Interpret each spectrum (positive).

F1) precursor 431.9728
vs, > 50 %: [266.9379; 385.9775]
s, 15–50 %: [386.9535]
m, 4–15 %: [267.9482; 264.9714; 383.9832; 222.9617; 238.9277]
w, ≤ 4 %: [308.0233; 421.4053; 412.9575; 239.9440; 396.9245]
Likely inorganic or metal-containing ion. RT 1.3 min.

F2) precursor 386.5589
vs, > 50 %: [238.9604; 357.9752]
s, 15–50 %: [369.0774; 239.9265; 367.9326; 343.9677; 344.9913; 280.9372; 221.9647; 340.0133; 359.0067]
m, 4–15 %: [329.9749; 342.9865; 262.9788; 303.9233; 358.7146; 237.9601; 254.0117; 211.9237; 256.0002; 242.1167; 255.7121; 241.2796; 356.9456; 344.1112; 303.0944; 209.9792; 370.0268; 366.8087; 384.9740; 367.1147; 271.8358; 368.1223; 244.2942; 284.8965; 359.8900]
Likely inorganic or metal-containing ion. RT 1.4 min.

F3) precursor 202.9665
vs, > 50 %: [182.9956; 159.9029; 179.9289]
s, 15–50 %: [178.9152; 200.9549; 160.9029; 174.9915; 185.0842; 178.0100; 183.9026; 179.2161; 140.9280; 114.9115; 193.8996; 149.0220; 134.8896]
Likely inorganic or metal-containing ion. RT 2.1 min.

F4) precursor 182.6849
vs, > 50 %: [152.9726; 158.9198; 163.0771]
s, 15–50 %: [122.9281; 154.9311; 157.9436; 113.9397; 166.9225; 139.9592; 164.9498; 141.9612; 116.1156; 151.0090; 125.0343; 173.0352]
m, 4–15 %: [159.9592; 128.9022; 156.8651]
Likely inorganic or metal-containing ion. RT 2.2 min.

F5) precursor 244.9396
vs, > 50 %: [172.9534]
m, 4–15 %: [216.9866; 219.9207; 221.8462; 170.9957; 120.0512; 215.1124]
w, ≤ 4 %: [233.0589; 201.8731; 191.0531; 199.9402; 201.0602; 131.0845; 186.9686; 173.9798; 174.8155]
Likely inorganic or metal-containing ion. RT 18.8 min.

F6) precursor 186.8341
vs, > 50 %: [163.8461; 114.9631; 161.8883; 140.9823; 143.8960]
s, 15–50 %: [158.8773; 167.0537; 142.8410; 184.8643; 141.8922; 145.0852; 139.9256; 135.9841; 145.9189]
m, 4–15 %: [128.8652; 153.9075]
Likely inorganic or metal-containing ion. RT 19.2 min.

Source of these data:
Organism: Fungi
Instrument: amaZon X
Preparation in this study: Crude extracts of fungal strains in pure culture analysed by UPLC-ESI-MS/MS on an amaZon X ion trap.
Sample metadata: material: crude extract of pure fungal culture; setting: root endosphere isolate; method: UPLC-ESI-MS/MS, amaZon X
Project: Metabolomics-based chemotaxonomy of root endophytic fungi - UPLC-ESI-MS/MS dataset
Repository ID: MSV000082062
